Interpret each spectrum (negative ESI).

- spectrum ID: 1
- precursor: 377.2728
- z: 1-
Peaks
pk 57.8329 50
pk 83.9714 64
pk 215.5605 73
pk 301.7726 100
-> Ion formula probably C20H41O4S-. Another ion of the same compound would help confirm this. Some main peaks are unassigned, so the spectrum may be mixed. It comes off at 11.7 min. Energy setting: 40.

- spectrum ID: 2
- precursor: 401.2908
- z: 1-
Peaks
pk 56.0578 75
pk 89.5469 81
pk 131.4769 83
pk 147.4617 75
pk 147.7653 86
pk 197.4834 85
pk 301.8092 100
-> Ion formula probably C22H41O6-. This scan alone may not settle the call. Some main peaks are unassigned, so the spectrum may be mixed. It comes off at 11.7 min. Energy setting: 40.

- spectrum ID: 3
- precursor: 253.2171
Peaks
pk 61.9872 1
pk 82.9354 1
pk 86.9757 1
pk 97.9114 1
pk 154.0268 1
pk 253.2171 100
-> Ion formula probably C16H29O2-. It comes off at 11.8 min. Energy setting: 40.

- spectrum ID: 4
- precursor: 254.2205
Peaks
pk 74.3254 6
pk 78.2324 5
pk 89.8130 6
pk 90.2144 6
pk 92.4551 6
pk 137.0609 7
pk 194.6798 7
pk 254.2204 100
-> Ion formula probably C16H29O2-. The selected precursor is its M+1 isotope peak. It comes off at 11.8 min. Energy setting: 40.

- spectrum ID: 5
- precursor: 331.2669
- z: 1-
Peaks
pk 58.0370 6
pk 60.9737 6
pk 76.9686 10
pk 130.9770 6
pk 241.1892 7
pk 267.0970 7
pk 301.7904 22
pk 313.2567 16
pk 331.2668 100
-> Ion formula probably C19H39O2S-. This scan alone may not settle the call. It comes off at 11.8 min. Energy setting: 40.

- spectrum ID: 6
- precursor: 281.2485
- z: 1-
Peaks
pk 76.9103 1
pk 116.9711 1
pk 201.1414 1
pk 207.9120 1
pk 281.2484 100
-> Ion formula probably C18H33O2-. It comes off at 11.8 min. Energy setting: 40.

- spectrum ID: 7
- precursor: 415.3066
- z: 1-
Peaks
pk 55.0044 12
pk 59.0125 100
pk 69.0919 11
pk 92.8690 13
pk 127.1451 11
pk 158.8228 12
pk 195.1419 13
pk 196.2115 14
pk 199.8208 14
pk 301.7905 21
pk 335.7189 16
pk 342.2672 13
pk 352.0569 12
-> Ion formula probably C23H43O6-. This scan alone may not settle the call. Some main peaks are unassigned, so the spectrum may be mixed. It comes off at 11.8 min. Energy setting: 40.

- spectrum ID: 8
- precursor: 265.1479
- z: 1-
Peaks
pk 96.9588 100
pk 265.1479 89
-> The ion is C12H25O4S-. This scan alone may not settle the call. It comes off at 11.8 min. Energy setting: 40.

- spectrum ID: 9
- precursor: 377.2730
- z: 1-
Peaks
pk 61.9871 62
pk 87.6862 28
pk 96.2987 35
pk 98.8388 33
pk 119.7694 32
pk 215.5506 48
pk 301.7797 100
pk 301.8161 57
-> Ion formula probably C20H41O4S-. Another ion of the same compound would help confirm this. Some main peaks are unassigned, so the spectrum may be mixed. It comes off at 11.8 min. Energy setting: 40.

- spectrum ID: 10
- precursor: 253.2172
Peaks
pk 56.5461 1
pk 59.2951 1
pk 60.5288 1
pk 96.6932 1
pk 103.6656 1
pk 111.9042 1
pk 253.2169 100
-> The ion is C16H29O2-. This scan alone may not settle the call. It comes off at 11.8 min. Energy setting: 40.

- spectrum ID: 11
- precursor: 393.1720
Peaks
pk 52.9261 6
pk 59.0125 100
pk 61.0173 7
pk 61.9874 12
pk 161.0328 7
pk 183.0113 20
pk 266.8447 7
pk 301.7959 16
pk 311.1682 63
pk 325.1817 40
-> Ion formula probably C19H30NaO5S-. Another ion of the same compound would help confirm this. The spectrum may be mixed. It comes off at 11.9 min. Energy setting: 40.

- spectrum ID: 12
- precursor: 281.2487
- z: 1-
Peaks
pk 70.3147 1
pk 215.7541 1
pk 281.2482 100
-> Ion formula probably C18H33O2-. This scan alone may not settle the call. It comes off at 11.9 min. Energy setting: 40.

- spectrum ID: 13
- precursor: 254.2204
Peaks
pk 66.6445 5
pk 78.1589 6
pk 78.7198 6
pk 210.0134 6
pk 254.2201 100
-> Ion formula probably C16H29O2-. The selected precursor is its M+1 isotope peak. It comes off at 11.9 min. Energy setting: 40.

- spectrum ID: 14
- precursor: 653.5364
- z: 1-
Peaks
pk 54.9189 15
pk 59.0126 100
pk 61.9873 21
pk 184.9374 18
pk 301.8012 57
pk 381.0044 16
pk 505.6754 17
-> Reads as inorganic or metal-containing ion. Estimated probability 0.80. It comes off at 11.9 min. Energy setting: 40.

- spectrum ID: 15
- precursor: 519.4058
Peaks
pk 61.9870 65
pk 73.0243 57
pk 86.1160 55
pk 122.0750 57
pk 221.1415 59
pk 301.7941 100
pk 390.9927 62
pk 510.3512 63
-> Ion formula probably C32H55O5-. This scan alone may not settle the call. Some main peaks are unassigned, so the spectrum may be mixed. It comes off at 11.9 min. Energy setting: 40.

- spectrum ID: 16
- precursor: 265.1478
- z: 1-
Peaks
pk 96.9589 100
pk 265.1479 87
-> Ion formula probably C12H25O4S-. This scan alone may not settle the call. It comes off at 11.9 min. Energy setting: 40.

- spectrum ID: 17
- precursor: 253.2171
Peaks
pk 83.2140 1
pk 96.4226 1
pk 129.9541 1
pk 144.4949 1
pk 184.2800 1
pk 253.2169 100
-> Ion formula probably C16H29O2-. This scan alone may not settle the call. It comes off at 12.0 min. Energy setting: 40.

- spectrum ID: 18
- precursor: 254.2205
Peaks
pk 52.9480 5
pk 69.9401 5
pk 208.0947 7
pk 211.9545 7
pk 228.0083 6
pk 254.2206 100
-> Ion formula probably C16H29O2-. The selected precursor is its M+1 isotope peak. It comes off at 12.0 min. Energy setting: 40.

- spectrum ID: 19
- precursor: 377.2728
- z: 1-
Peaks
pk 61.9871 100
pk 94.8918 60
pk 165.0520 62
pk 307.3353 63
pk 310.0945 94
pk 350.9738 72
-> Ion formula probably C20H41O4S-. Another ion of the same compound would help confirm this. Some main peaks are unassigned, so the spectrum may be mixed. It comes off at 12.0 min. Energy setting: 40.

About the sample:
MS platform: Thermo Q Exactive HF hybrid Orbitrap
Run type: blank
Data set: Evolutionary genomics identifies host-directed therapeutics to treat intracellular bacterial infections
